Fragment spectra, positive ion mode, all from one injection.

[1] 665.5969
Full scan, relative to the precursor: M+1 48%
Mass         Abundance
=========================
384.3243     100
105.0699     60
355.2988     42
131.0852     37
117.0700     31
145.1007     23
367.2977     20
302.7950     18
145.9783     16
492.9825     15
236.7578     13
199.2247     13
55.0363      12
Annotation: Unassigned. Retention 5.4 min. CE 30.

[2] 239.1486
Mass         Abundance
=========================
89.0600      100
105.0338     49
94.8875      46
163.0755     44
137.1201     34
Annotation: [M+H]+ of C10H22O6; best candidate, uncertain: pentaethylene glycol, OCCOCCOCCOCCOCCO. The call may need more than this one scan. Confidence 0.53. The spectrum may be mixed. Retention 5.3 min. CE 30.
Fragment ions: 89.0600: C4H9O2+ (loss of C6H14O4); 105.0338: C7H5O+ (loss of C3H18O5)
Candidates for C10H22O6 [M+H]+, with the chance of each: pentaethylene glycol, OCCOCCOCCOCCOCCO, p=0.53; none of these, p=0.47

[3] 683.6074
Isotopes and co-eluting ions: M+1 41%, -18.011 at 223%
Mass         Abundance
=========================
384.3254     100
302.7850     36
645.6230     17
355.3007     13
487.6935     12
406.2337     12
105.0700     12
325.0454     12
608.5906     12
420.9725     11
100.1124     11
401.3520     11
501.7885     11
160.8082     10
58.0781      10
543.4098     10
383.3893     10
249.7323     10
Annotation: Unknown. Retention 5.3 min. CE 30.

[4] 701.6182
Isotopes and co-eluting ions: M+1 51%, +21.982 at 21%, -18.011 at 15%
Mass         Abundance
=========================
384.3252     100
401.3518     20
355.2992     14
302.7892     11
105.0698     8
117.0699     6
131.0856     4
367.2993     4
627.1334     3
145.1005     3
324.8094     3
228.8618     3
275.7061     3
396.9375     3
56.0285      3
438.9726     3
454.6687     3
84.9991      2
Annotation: Ion formula probably C44H81N2O4+. Confidence 0.67. Retention 5.3 min. CE 30.
Fragment ions: 105.0698: C8H9+; 117.0699: C9H9+; 131.0856: C10H11+
Candidates for C44H80N2O4 [M+H]+, with the chance of each: CCCCCCC(O)CCCCCCCCCCC(=O)NCc1cccc(CNC(=O)CCCCCCCCCCC(O)CCCCCC)c1, p=0.32; none of these, p=0.68

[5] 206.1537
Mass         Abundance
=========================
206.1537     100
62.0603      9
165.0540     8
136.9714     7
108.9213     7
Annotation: Ion formula probably C13H20NO+. The spectrum may be mixed. Retention 5.3 min. CE 30.

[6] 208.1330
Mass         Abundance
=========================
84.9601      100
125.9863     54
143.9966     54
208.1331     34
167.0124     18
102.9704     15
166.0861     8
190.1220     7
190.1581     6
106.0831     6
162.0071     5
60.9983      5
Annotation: Ion formula probably C12H18NO2+. The call may need more than this one scan. Some main peaks are unassigned, so the spectrum may be mixed. The spectrum may be mixed. Retention 5.3 min. CE 30.

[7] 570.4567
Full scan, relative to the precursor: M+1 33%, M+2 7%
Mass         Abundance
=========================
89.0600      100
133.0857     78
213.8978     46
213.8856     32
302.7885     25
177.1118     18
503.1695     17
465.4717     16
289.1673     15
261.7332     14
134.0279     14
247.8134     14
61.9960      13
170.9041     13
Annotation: Ion formula probably C29H64NO9+. The call may need more than this one scan. Retention 5.3 min. CE 30.

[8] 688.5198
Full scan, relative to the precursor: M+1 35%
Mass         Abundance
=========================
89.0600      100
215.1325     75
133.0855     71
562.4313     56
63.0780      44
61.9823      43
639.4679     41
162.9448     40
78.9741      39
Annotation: Ion formula probably C34H74NO12+. Retention 5.4 min. CE 30.

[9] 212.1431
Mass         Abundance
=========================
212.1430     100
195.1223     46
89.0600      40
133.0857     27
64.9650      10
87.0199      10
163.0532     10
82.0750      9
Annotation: Unknown. The spectrum may be mixed. Retention 5.3 min. CE 30.

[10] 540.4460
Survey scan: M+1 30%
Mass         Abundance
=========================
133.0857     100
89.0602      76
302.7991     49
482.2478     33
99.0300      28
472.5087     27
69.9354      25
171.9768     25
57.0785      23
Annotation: Ion formula probably C28H62NO8+. Retention 5.4 min. CE 30.

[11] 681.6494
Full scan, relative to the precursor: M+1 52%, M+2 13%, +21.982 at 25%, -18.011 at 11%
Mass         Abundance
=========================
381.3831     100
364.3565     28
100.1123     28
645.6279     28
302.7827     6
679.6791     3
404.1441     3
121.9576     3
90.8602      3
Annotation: Composition C42H85N2O4+; not identified further. Retention 5.4 min. CE 30.

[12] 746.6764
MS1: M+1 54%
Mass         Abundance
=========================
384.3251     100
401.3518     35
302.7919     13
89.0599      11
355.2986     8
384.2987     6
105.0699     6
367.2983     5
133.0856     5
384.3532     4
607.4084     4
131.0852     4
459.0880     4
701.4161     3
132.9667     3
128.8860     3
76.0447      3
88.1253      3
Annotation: Candidate ion formulas, none certain: C44H93NO5P+ (score 0.11, explains 47%). Retention 5.3 min. CE 30.

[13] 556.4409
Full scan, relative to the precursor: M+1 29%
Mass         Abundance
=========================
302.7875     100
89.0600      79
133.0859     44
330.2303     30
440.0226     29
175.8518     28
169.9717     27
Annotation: Likely formula C28H58O9 ([M+NH4]+, ion C28H62NO9+). Some main peaks are unassigned, so the spectrum may be mixed. Retention 5.4 min. CE 30.

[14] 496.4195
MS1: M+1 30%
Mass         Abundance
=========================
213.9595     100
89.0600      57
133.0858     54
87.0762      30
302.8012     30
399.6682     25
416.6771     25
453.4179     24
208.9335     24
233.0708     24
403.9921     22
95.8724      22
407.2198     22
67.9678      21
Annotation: No confident match or formula. Retention 5.4 min. CE 30.

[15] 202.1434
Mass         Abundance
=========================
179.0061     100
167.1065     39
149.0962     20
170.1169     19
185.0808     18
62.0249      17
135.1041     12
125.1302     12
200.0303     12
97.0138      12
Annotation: Ion formula probably C10H20NO3+. The call may need more than this one scan. The spectrum may be mixed. Retention 5.4 min. CE 30.

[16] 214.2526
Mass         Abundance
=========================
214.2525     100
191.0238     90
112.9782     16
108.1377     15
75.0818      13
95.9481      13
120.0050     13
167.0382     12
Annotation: Ion formula probably C14H32N+. Some main peaks are unassigned, so the spectrum may be mixed. The spectrum may be mixed. Retention 5.3 min. CE 30.

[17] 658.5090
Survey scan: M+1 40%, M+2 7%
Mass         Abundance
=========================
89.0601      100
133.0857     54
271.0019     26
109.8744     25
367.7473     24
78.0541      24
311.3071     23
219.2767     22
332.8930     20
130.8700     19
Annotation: Ion formula probably C33H72NO11+. Confidence 0.69. Retention 5.3 min. CE 30.
Fragment ions: 89.0601: C4H9O2+; 133.0857: C6H13O3+

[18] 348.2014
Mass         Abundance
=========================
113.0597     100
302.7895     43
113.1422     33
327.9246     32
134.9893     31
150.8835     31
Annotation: [M+NH4]+ of C16H26O7; best candidate, uncertain: Tetraethylene glycol dimethacrylate, C=C(C)C(=O)OCCOCCOCCOCCOC(=O)C(=C)C. Some main peaks are unassigned, so the spectrum may be mixed. Retention 5.4 min. CE 30.

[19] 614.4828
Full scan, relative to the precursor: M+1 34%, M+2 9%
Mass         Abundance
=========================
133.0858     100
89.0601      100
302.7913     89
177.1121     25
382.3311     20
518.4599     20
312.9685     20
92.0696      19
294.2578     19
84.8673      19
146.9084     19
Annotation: Ion formula probably C31H68NO10+. Confidence 0.70. Retention 5.3 min. CE 30.
Fragment ions: 89.0601: C4H9O2+; 133.0858: C6H13O3+; 177.1121: C8H17O4+
Candidates for C31H64O10 [M+NH4]+, with the chance of each: CCCCCCCCCCCCCOCCOCCOCCOCCOCCOCCOCCOCCOCCO, p=0.30; none of these, p=0.70

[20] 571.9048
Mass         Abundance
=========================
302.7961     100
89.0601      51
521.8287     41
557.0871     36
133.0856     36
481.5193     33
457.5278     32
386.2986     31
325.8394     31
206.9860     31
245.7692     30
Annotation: Reads as inorganic or metal-containing ion. Confidence 0.65. The spectrum may be mixed. Retention 5.3 min. CE 30.

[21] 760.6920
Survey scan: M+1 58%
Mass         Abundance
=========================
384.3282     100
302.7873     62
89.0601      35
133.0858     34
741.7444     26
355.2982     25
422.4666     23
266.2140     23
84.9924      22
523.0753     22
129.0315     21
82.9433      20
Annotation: No confident match or formula. Retention 5.4 min. CE 30.

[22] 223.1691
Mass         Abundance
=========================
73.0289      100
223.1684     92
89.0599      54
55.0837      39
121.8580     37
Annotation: Ion formula probably C14H23O2+. Confidence 0.72. The spectrum may be mixed. Retention 5.3 min. CE 30.
Fragment ions: 73.0289: C3H5O2+ (loss of C11H18); 223.1684: C14H23O2+ (precursor)

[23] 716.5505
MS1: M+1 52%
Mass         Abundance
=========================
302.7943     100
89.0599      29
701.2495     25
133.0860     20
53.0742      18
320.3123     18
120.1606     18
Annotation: Not annotated. Retention 5.3 min. CE 30.

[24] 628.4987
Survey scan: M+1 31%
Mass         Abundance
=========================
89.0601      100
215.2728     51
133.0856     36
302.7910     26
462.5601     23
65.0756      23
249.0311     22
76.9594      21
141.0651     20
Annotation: Ion formula probably C32H70NO10+. Some main peaks are unassigned, so the spectrum may be mixed. Retention 5.4 min. CE 30.

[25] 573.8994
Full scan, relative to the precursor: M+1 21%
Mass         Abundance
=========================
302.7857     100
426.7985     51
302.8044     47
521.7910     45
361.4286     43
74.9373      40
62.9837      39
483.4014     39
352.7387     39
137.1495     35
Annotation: Reads as inorganic or metal-containing ion. Confidence 0.65. Retention 5.4 min. CE 30.

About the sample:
MS platform: Thermo Q Exactive HF-X Orbitrap
Study design: Hep3B liver cells expressing wild type or I148M mutant PNPLA3 were grown with or without oleic acid to study effects on the cellular lipidome. The design crosses genotype with oleic acid supplementation, with three biological replicates and technical injections each.
Run type: pooled QC
Method: data-dependent MS2, positive mode
Run details: chromatography: Reversed phase; Thermo Accucore C30 (150 x 2.1mm,2.6um); material: Hep3B Cells
Data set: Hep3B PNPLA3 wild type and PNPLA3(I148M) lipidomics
